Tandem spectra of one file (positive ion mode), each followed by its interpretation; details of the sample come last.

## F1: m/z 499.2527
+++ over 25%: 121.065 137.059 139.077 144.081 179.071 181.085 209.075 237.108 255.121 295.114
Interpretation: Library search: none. No confident formula. Small ions: 144.081 C10H10N+, 121.065 C8H9O+. Retention 9.0 min.

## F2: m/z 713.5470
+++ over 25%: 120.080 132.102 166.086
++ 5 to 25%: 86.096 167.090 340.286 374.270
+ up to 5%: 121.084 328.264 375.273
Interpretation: Best ion formula, uncertain: C43H73N2O6+. Estimated probability 0.56. Retention 7.8 min.
Peaks: 86.096 C5H12N+; 120.080 C8H10N+; 132.102 C6H14NO2+; 166.086 C9H12NO2+; 340.286 C23H36N2+•; 374.270 C23H36NO3+

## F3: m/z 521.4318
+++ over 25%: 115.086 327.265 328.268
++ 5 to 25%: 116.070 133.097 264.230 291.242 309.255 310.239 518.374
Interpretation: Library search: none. Candidate ion formulas, none certain: C31H57N2O4+ (score 0.49, explains 57%). Small ions: 133.097 C5H13N2O2+, 116.070 C5H10NO2+, 115.086 C5H11N2O+. Retention 8.6 min.

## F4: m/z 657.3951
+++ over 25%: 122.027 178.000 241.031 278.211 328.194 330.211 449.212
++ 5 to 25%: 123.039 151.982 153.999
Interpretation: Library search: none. No confident formula. Retention 9.0 min.

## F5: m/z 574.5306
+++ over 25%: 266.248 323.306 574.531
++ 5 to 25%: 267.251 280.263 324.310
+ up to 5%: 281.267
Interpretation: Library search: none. Candidate ion formulas, none certain: C36H68N3O2+ (score 0.44, explains 62%). Retention 8.0 min.

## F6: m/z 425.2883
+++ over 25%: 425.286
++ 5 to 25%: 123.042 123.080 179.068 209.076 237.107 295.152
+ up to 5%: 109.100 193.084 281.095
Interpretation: The ion is C22H42NaO6+. A better scan would help confirm this. Retention 8.6 min.

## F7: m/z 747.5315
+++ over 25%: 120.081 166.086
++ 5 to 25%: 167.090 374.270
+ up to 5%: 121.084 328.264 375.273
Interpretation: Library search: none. No confident formula. Small ions: 166.086 C9H12NO2+, 120.081 C8H10N+. Retention 7.8 min.

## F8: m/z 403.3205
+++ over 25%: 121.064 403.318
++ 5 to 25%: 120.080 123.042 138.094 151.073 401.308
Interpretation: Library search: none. Candidate ion formulas, none certain: C26H43O3+ (score 0.14, explains 37%). Small ions: 121.064 C8H9O+, 120.080 C8H10N+. Retention 8.7 min.

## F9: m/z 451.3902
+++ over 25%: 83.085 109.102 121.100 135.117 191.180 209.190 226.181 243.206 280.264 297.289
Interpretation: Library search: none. Candidate ion formulas, none certain: C27H51N2O3+ (score 0.60, explains 87%). If right, neutral C27H50N2O3, [M+H]+. Assuming C27H51N2O3+: fragments: 297.289 C18H37N2O+, 280.264 C18H34NO+, 243.206 C13H27N2O2+, 209.190 C14H25O+, 191.180 C14H23+, 135.117 C10H15+, 121.100 C9H13+, 109.102 C8H13+, 83.085 C6H11+. Retention 7.8 min.

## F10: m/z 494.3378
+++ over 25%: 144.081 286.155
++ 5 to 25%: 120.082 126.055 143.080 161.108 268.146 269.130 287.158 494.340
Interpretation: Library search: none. No confident formula. Small ions: 126.055 C6H8NO2+. Retention 8.0 min.

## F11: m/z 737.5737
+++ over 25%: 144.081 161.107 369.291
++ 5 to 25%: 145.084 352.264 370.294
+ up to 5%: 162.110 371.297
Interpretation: Possibly a dimer of the ion at 369.291. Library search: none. No confident formula. Small ions: 161.107 C10H13N2+, 144.081 C10H10N+. Retention 8.2 min.

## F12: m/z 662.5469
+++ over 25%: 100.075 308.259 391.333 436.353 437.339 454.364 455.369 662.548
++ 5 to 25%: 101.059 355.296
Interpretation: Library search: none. Candidate ion formulas, none certain: C39H72N3O5+ (score 0.09, explains 77%). Small ions: 101.059 C5H9O2+, 100.075 C5H10NO+. Retention 8.9 min.

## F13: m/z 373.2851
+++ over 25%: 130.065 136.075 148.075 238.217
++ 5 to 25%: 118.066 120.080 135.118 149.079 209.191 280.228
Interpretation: C23H37N2O2+; most likely C23H36N2O2 as [M+H]+. No structure assigned. A better scan would help confirm this. Estimated probability 0.90. Retention 8.0 min.
Candidates for C23H36N2O2 [M+H]+, with the chance of each: N-[2-(5-hydroxy-1H-indol-3-yl)ethyl]tridecanamide, CCCCCCCCCCCCC(=O)NCCc1c[nH]c2ccc(O)cc12 (in silico): 16%; something else: 84%
Peaks: 118.066 C8H8N+; 120.080 C8H10N+; 130.065 C9H8N+; 136.075 C8H10NO+; 148.075 C9H10NO+; 238.217 C15H28NO+

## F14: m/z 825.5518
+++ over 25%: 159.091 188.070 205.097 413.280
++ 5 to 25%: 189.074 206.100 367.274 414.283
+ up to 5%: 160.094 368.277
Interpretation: C50H73N4O6+; most likely C25H36N2O3 as [2M+H]+. No structure assigned. This ion alone may not settle the call. Estimated probability 0.71. Retention 7.7 min.
Peaks: 159.091 C10H11N2+; 188.070 C11H10NO2+; 205.097 C11H13N2O2+; 367.274 C24H35N2O+; 413.280 C25H37N2O3+

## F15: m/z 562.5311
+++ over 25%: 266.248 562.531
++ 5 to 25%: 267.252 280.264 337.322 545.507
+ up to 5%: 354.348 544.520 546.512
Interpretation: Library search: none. Candidate ion formulas, none certain: C35H68N3O2+ (score 0.85, explains 67%). If right, neutral C35H67N3O2, [M+H]+. Assuming C35H68N3O2+: fragments: 337.322 C21H41N2O+, 280.264 C18H34NO+, 266.248 C17H32NO+. Retention 7.9 min.

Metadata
Instrument: maXis
Preparation in this study: Fatty acids chemically coupled to amines; crude mixtures analysed by LC-MS/MS on a Bruker maXis Q-ToF in positive mode, Kinetex polar C18 column, water/acetonitrile with 0.1% formic acid gradient.
Sample: run type: standard; material: synthetic N-acyl amide mixture from C14:1 fatty acid; method: LC-MS/MS positive mode, maXis Q-ToF
Title: Synthetic mixtures of acyl amides
